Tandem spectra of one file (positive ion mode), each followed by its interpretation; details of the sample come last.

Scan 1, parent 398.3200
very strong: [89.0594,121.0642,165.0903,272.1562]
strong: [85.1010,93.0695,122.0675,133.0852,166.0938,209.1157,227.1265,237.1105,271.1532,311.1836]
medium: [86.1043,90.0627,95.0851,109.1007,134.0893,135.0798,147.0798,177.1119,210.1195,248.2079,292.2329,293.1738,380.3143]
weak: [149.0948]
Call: Fragments with one fitting formula: 165.0903 C10H13O2+, 133.0852 C6H13O3+, 121.0642 C8H9O+, 109.1007 C8H13+, 95.0851 C7H11+, 93.0695 C7H9+, 89.0594 C4H9O2+, 85.1010 C6H13+. tR 642 s.

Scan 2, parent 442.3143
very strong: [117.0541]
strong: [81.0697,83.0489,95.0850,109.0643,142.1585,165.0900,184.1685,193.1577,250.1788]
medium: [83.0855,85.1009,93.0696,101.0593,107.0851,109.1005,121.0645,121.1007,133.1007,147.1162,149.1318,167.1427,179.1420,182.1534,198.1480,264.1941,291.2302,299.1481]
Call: Ion formula probably C24H44NO6+. Estimated probability 0.90. tR 659 s.
Fragment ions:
m/z 81.0697 C6H9+
m/z 83.0489 C5H7O+
m/z 83.0855 C6H11+
m/z 85.1009 C6H13+
m/z 93.0696 C7H9+
m/z 95.0850 C7H11+
m/z 101.0593 C5H9O2+
m/z 107.0851 C8H11+
m/z 109.0643 C7H9O+
m/z 109.1005 C8H13+
m/z 117.0541 C5H9O3+
m/z 121.0645 C8H9O+
m/z 121.1007 C9H13+
m/z 133.1007 C10H13+
m/z 147.1162 C11H15+
m/z 149.1318 C11H17+
m/z 165.0900 C10H13O2+
m/z 167.1427 C11H19O+
m/z 179.1420 C12H19O+
m/z 182.1534 C11H20NO+
m/z 184.1685 C11H22NO+
m/z 193.1577 C13H21O+
m/z 198.1480 C11H20NO2+
m/z 250.1788 C15H24NO2+ loss of C9H20O4
m/z 264.1941 C16H26NO2+ loss of C8H18O4
m/z 291.2302 C19H31O2+ loss of C5H13NO4
m/z 299.1481 C15H23O6+ loss of C9H21N

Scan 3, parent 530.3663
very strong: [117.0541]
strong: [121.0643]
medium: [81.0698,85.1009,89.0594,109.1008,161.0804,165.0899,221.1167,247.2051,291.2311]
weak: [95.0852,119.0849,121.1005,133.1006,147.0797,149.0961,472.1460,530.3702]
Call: [M+NH4]+ of C28H48O8; a weak lead is CCCCCCCCCc1ccc(OCCOCCOCCOCCOCCOCC(=O)OC)cc1 or something close to it. Estimated probability 0.51. tR 657 s.
Chance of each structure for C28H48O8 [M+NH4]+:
CCCCCCCCCc1ccc(OCCOCCOCCOCCOCCOCC(=O)OC)cc1, p=27%
CCCCCCC(C)(C)c1ccc(OCCOCCOCCOCCOCCOCC(=O)OC)cc1 (in silico), p=9%
something else, p=64%
Fragment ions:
m/z 81.0698 C6H9+
m/z 85.1009 C6H13+
m/z 109.1008 C8H13+
m/z 117.0541 C5H9O3+
m/z 121.0643 C8H9O+
m/z 161.0804 C7H13O4+
m/z 165.0899 C10H13O2+
m/z 221.1167 C13H17O3+
m/z 247.2051 C17H27O+
m/z 291.2311 C19H31O2+
m/z 530.3702 C28H52NO8+ (precursor)

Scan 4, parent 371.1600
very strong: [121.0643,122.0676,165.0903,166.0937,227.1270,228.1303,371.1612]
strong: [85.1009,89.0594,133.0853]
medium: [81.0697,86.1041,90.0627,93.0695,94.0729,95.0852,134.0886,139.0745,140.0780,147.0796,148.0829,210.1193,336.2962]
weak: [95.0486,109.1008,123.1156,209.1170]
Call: Fragments with one fitting formula: 165.0903 C10H13O2+, 133.0853 C6H13O3+, 121.0643 C8H9O+, 95.0852 C7H11+, 93.0695 C7H9+, 89.0594 C4H9O2+, 85.1009 C6H13+, 81.0697 C6H9+. tR 641 s.

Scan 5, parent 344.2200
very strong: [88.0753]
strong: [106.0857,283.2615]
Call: Fragments with one fitting formula: 106.0857 C4H12NO2+, 88.0753 C4H10NO+. tR 648 s.

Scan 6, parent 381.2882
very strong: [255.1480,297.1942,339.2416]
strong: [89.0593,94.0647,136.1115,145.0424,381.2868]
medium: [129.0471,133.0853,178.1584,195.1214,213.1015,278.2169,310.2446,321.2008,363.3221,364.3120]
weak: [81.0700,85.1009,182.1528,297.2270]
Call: Tentatively 1,3-bis[2,6-di(propan-2-yl)phenyl]urea, CC(C)c1cccc(C(C)C)c1NC(=O)Nc1c(C(C)C)cccc1C(C)C (C25H36N2O, [M+H]+). Likely class: Benzene and substituted derivatives. Estimated probability 0.59. tR 639 s.
Chance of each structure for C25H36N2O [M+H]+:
1,3-bis[2,6-di(propan-2-yl)phenyl]urea, CC(C)c1cccc(C(C)C)c1NC(=O)Nc1c(C(C)C)cccc1C(C)C, p=59%
something else, p=41%
Fragment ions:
m/z 94.0647 C6H8N+
m/z 136.1115 C9H14N+
m/z 178.1584 C12H20N+
m/z 213.1015 C13H13N2O+ loss of C12H24
m/z 255.1480 C16H19N2O+ loss of C9H18
m/z 297.1942 C19H25N2O+ loss of C6H12
m/z 339.2416 C22H31N2O+ loss of C3H6
m/z 381.2868 C25H37N2O+ (precursor)

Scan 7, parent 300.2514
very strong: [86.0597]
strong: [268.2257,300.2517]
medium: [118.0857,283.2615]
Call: Ion C17H34NO3+, likely [M+H]+ of C17H33NO3; structure open. Estimated probability 0.86. tR 645 s.
Fragment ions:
m/z 86.0597 C4H8NO+
m/z 118.0857 C5H12NO2+ loss of C12H22O
m/z 268.2257 C16H30NO2+ loss of CH4O
m/z 300.2517 C17H34NO3+ (precursor)

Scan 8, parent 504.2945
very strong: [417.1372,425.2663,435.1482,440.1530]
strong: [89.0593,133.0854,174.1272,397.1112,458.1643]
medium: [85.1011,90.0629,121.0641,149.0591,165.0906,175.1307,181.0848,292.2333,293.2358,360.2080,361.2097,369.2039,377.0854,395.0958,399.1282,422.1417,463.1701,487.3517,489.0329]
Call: Fragments with one fitting formula: 174.1272 C12H16N+, 165.0906 C10H13O2+, 133.0854 C6H13O3+, 121.0641 C8H9O+, 89.0593 C4H9O2+, 85.1011 C6H13+. tR 641 s.

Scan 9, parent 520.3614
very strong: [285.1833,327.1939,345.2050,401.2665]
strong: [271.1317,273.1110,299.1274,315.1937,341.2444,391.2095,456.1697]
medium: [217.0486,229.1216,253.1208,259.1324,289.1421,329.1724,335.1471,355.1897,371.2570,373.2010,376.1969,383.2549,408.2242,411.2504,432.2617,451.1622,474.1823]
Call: Ion C30H50NO6+, likely [M+NH4]+ of C30H46O6; structure open. Estimated probability 0.85. tR 662 s.
Fragment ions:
m/z 217.0486 C12H9O4+
m/z 229.1216 C15H17O2+
m/z 253.1208 C17H17O2+
m/z 259.1324 C16H19O3+
m/z 271.1317 C17H19O3+
m/z 273.1110 C16H17O4+
m/z 285.1833 C19H25O2+
m/z 289.1421 C17H21O4+
m/z 315.1937 C20H27O3+
m/z 335.1471 C18H23O6+ loss of C12H27N
m/z 345.2050 C21H29O4+ loss of C9H21NO2
m/z 371.2570 C24H35O3+ loss of C6H15NO3
m/z 391.2095 C22H31O6+ loss of C8H19N
m/z 401.2665 C25H37O4+ loss of C5H13NO2

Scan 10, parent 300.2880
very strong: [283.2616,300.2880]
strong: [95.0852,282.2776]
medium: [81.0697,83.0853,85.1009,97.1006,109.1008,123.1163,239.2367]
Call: Likely Palmitoylethanolamide, CCCCCCCCCCCCCCCC(=O)NCCO or a close isomer (C18H37NO2, [M+H]+). Likely class: Organonitrogen compounds. Estimated probability 0.76. tR 657 s.
Chance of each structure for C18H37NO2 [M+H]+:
Palmitoylethanolamide, CCCCCCCCCCCCCCCC(=O)NCCO, p=76%
2-aminoethyl hexadecanoate, CCCCCCCCCCCCCCCC(=O)OCCN, p=4%
something else, p=20%
Fragment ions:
m/z 81.0697 C6H9+
m/z 83.0853 C6H11+
m/z 85.1009 C6H13+
m/z 95.0852 C7H11+
m/z 97.1006 C7H13+
m/z 109.1008 C8H13+ loss of C10H25NO2
m/z 123.1163 C9H15+ loss of C9H23NO2
m/z 239.2367 C16H31O+ loss of C2H7NO
m/z 282.2776 C18H36NO+ loss of H2O
m/z 283.2616 C18H35O2+ loss of NH3
m/z 300.2880 C18H38NO2+ (precursor)

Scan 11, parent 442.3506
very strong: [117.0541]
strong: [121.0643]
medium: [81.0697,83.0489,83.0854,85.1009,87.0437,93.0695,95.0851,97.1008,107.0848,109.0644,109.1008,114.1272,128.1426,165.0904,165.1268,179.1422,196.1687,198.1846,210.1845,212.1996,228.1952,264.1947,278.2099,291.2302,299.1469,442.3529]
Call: Ion formula probably C25H48NO5+. This ion alone may not settle the call. Estimated probability 0.79. tR 658 s.
Fragment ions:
m/z 81.0697 C6H9+
m/z 83.0489 C5H7O+
m/z 83.0854 C6H11+
m/z 85.1009 C6H13+
m/z 87.0437 C4H7O2+
m/z 93.0695 C7H9+
m/z 95.0851 C7H11+
m/z 97.1008 C7H13+
m/z 107.0848 C8H11+
m/z 109.0644 C7H9O+
m/z 109.1008 C8H13+
m/z 114.1272 C7H16N+
m/z 117.0541 C5H9O3+
m/z 121.0643 C8H9O+
m/z 128.1426 C8H18N+
m/z 165.0904 C10H13O2+
m/z 165.1268 C11H17O+
m/z 179.1422 C12H19O+
m/z 196.1687 C12H22NO+
m/z 198.1846 C12H24NO+
m/z 210.1845 C13H24NO+
m/z 212.1996 C13H26NO+
m/z 228.1952 C13H26NO2+
m/z 442.3529 C25H48NO5+ (precursor)

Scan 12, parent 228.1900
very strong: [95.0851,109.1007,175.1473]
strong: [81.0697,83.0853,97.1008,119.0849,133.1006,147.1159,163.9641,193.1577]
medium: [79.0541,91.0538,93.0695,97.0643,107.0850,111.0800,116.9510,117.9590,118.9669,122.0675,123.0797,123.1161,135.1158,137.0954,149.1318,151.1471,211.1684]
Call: No confident match or formula. tR 646 s.

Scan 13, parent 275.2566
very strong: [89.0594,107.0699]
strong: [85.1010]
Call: Likely 2-(2-dodecoxyethoxy)ethanol, CCCCCCCCCCCCOCCOCCO or a close isomer (C16H34O3, [M+H]+). Likely class: Organooxygen compounds. Estimated probability 0.76. tR 655 s.
Chance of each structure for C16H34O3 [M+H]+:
2-(2-dodecoxyethoxy)ethanol, CCCCCCCCCCCCOCCOCCO, p=76%
something else, p=24%
Fragment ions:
m/z 85.1010 C6H13+ loss of C10H22O3
m/z 107.0699 C4H11O3+ loss of C12H24

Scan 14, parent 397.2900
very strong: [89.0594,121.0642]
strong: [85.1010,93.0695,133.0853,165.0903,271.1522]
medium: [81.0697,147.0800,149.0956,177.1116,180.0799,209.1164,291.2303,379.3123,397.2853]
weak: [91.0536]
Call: Fragments with one fitting formula: 165.0903 C10H13O2+, 149.0956 C10H13O+, 133.0853 C6H13O3+, 121.0642 C8H9O+, 93.0695 C7H9+, 89.0594 C4H9O2+, 85.1010 C6H13+, 81.0697 C6H9+. tR 643 s.

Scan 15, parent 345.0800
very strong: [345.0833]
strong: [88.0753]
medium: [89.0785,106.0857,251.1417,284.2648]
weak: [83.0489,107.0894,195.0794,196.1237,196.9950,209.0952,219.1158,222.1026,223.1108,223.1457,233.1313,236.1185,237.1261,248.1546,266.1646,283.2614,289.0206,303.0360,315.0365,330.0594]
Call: Fragments with one fitting formula: 106.0857 C4H12NO2+, 88.0753 C4H10NO+. tR 642 s.

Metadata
Instrument: Q Exactive
Study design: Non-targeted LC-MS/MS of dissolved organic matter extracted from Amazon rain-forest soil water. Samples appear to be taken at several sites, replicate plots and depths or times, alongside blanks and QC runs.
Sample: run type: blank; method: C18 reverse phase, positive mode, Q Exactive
Study: Soil DOM
Repository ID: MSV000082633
